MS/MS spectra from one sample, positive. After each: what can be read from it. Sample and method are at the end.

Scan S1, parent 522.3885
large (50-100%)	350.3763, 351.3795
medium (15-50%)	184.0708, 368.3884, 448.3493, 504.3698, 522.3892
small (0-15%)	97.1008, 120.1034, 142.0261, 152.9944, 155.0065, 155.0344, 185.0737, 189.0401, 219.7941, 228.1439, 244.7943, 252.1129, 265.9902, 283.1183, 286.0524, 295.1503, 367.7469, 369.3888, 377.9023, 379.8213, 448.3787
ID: Tentatively the lipid LPE O-22:1 (C27H56NO6P, [M+H]+). Eluted at 8.9 min.

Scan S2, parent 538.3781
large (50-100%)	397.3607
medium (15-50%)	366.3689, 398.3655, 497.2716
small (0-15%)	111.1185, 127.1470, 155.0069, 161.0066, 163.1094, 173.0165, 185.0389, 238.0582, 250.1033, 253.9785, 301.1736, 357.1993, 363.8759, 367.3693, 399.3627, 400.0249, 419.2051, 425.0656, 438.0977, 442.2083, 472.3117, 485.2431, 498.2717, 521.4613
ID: Neutral losses: C2H8NO4P to 397.3607. By mass alone: 127.1470 C9H19+. Eluted at 8.5 min.

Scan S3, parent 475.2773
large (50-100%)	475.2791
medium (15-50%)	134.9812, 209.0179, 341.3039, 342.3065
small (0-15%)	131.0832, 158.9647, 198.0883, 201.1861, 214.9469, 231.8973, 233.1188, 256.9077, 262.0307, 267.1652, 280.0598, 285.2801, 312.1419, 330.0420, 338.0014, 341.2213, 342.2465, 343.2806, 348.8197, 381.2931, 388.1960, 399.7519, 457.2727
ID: Ion C22H45NaO7P+, likely [M+Na]+ of C22H45O7P; structure open. Eluted at 7.8 min.

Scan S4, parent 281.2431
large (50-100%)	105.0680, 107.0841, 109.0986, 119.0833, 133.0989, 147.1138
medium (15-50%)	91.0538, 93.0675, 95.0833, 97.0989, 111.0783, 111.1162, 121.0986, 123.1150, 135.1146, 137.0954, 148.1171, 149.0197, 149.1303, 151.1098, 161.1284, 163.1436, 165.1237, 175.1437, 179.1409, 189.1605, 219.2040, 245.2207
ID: Neutral losses: 2 H2O to 245.2207. Eluted at 8.6 min.

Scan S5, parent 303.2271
large (50-100%)	105.0693 [C8H9+], 119.0848 [C9H11+], 133.0997, 147.1147, 161.1295
medium (15-50%)	91.0538 [C7H7+], 93.0686 [C7H9+], 107.0858 [C8H11+], 121.1002 [C9H13+], 135.0789, 135.1132, 145.0998 [C11H13+], 149.0934 [C8H14NaO+], 151.1086 [C8H16NaO+], 157.0963, 159.1191, 161.0934 [C9H14NaO+], 171.1139, 175.1525, 177.1656, 179.1261, 185.1325, 189.1225, 189.1600, 201.1595, 203.1419, 207.1313, 287.2335
ID: Best ion formula, uncertain: C18H32NaO2+. Another ion of the same compound would help confirm this. Estimated probability 0.79. Eluted at 8.6 min.

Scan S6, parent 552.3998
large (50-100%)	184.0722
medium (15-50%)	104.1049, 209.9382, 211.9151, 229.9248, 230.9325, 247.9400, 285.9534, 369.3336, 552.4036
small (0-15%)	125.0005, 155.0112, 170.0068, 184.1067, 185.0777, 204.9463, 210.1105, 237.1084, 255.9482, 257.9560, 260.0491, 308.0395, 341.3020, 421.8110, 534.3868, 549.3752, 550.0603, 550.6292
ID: Likely the lipid LPC 20:0 (C28H58NO7P, [M+H]+). Eluted at 7.7 min.

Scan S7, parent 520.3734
large (50-100%)	348.3595 [C24H46N+]
medium (15-50%)	184.0728 [C5H15NO4P+], 349.3698, 366.3720 [C24H48NO+]
small (0-15%)	98.9844 [H4O4P+], 125.0060, 147.0709, 194.9590, 222.2291, 247.2416 [C18H31+], 252.0247, 254.1497 [C10H25NO4P+], 256.8950, 269.9438, 273.7586, 276.1714 [C13H27NO3P+], 277.1003, 329.1722, 331.0975, 357.8278, 385.7990, 394.9417, 418.2709 [C21H41NO5P+], 477.2510, 481.9960, 502.3661 [C27H53NO5P+], 507.3483, 520.3793 [C27H55NO6P+ (precursor)]
ID: Best ion formula, uncertain: C27H55NO6P+. Estimated probability 0.54. Eluted at 8.1 min.

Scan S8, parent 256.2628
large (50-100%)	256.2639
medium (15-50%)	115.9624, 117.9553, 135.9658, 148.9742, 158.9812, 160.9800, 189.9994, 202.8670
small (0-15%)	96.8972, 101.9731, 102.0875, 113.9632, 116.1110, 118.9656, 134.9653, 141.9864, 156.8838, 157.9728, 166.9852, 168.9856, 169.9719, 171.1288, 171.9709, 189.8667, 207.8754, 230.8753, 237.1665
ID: Best ion formula, uncertain: C16H34NO+. A better scan would help confirm this. Some main peaks are unassigned, so the spectrum may be mixed. Eluted at 7.9 min.

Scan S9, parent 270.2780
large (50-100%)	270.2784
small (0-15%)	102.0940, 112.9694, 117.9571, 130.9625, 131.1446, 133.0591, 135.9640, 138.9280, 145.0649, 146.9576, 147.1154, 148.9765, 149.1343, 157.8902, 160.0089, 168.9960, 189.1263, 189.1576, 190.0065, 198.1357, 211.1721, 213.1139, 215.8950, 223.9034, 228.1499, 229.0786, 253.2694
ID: Best ion formula, uncertain: C17H36NO+. A better scan would help confirm this. Eluted at 8.4 min.

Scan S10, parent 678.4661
large (50-100%)	184.0733 [C5H15NO4P+]
small (0-15%)	185.0767, 678.4693 [C35H69NO9P+ (precursor)]
ID: Ion C35H69NO9P+, likely [M+H]+ of C35H68NO9P; structure open. Estimated probability 0.73. Eluted at 8.4 min.

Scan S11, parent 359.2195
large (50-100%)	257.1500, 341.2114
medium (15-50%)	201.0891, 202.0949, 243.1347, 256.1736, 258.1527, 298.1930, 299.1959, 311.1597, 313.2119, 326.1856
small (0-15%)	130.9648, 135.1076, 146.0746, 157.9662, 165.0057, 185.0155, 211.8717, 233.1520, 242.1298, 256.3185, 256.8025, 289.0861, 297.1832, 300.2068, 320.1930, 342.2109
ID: Ion C22H31O4+, likely [M+H]+ of C22H30O4; structure open. Some main peaks are unassigned, so the spectrum may be mixed. Eluted at 8.8 min.

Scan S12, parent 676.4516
large (50-100%)	184.0726 [C5H15NO4P+]
medium (15-50%)	676.4539 [C35H67NO9P+ (precursor)]
small (0-15%)	109.1009 [C8H13+], 125.0001 [C2H6O4P+], 141.0707 [C11H9+], 185.0756, 186.0757, 237.1115 [C13H17O4+], 269.0790, 287.2338 [C20H31O+], 319.2238 [C20H31O3+], 321.2341, 333.1404, 334.1642, 335.1603, 336.1657, 359.1677, 377.2606, 381.1280 [C15H26O9P+], 397.0381, 410.2040, 463.4178, 499.0148, 504.9335, 522.3626, 612.0152, 645.1179, 658.4796
ID: Best ion formula, uncertain: C35H67NO9P+. Eluted at 7.7 min.

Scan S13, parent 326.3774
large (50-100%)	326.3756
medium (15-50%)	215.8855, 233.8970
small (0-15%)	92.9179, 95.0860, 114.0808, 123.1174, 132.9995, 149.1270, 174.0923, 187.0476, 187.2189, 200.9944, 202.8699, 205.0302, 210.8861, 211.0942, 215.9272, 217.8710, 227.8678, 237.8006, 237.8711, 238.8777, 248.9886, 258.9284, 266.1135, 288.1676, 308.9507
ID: Best ion formula, uncertain: C22H48N+. Some main peaks are unassigned, so the spectrum may be mixed. Eluted at 8.9 min.

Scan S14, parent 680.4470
large (50-100%)	184.0727 [C5H15NO4P+]
small (0-15%)	181.0852 [C10H13O3+], 185.0746, 677.4764, 678.4825, 680.4526 [C34H67NO10P+ (precursor)]
ID: Best ion formula, uncertain: C34H67NO10P+. Likely class: Glycerophospholipids. Estimated probability 0.76. Eluted at 7.9 min.

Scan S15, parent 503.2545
large (50-100%)	227.0462 [C10H12O4P+], 313.1189 [C15H22O5P+]
medium (15-50%)	129.0711, 171.1170 [C13H15+], 175.0143 [C6H8O4P+], 257.0566 [C11H14O5P+], 283.1087 [C14H20O4P+], 314.1252, 447.1905 [C24H32O6P+]
small (0-15%)	119.0852 [C9H11+], 133.0638 [C9H9O+], 135.0759, 141.0708 [C11H9+], 159.0824, 176.0179, 181.0244 [C5H10O5P+], 185.1279, 228.0475, 231.0801 [C17H11O+], 239.0496, 258.0607, 284.1123, 339.1707, 369.1801 [C19H30O5P+], 447.2393, 448.1988, 449.1934
ID: Best ion formula, uncertain: C28H40O6P+. Estimated probability 0.52. Eluted at 8.7 min.

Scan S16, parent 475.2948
large (50-100%)	251.0456 [C12H12O4P+], 307.1084 [C16H20O4P+], 363.1706 [C20H28O4P+]
medium (15-50%)	308.1140, 364.1755
small (0-15%)	57.0811, 122.9300, 124.8482, 160.0441, 174.8879, 175.0113, 182.9489, 217.1556, 227.0553, 227.9548, 240.1112, 252.0501, 307.1560, 325.1167, 325.3138, 365.1700, 366.1819, 378.1263, 400.7498, 401.2633, 419.2346 [C24H36O4P+], 420.2394, 427.7430
ID: Ion C28H44O4P+, likely [M+H]+ of C28H43O4P; structure open. Estimated probability 0.86. Eluted at 8.4 min.
Structure candidates for C28H43O4P [M+H]+, most likely first: bis(2,4-ditert-butylphenyl) hydrogen phosphate, CC(C)(C)c1ccc(OP(=O)(O)Oc2ccc(C(C)(C)C)cc2C(C)(C)C)c(C(C)(C)C)c1 0.39; other 0.61

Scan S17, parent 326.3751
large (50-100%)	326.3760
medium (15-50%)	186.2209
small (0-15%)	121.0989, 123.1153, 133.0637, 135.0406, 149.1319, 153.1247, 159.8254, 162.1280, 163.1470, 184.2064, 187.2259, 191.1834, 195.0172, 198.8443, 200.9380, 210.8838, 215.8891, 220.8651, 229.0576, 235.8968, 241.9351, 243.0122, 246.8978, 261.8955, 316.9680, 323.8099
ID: Best ion formula, uncertain: C22H48N+. A better scan would help confirm this. Eluted at 8.2 min.

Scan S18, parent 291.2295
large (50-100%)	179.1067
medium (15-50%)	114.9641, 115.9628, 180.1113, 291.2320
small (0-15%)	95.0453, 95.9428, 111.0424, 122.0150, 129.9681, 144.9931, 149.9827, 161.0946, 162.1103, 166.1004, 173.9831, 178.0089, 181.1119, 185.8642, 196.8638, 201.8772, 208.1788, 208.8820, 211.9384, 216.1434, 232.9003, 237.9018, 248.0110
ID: The ion is C19H31O2+. A better scan would help confirm this. Eluted at 8.0 min.

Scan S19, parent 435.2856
large (50-100%)	169.0256 [C4H10O5P+]
medium (15-50%)	112.9996 [CH6O4P+]
small (0-15%)	64.0791, 94.9872, 95.0066, 95.0841 [C7H11+], 119.0909, 125.0927, 136.9693, 143.0894, 152.0615, 154.9825, 159.9673, 168.9923, 170.0166, 184.0698, 205.0063, 232.0244, 253.0837 [C9H18O6P+], 292.0985, 297.0692, 333.1040, 333.1475, 335.1933, 347.1251, 359.1601, 362.9825, 370.2518
ID: Best ion formula, uncertain: C22H44O6P+. A better scan would help confirm this. Estimated probability 0.69. Eluted at 7.7 min.

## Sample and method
Species: Homo sapiens
Instrument: maXis
Method: organic extract, maXis
Material: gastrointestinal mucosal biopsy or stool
Title: Human dataset
MassIVE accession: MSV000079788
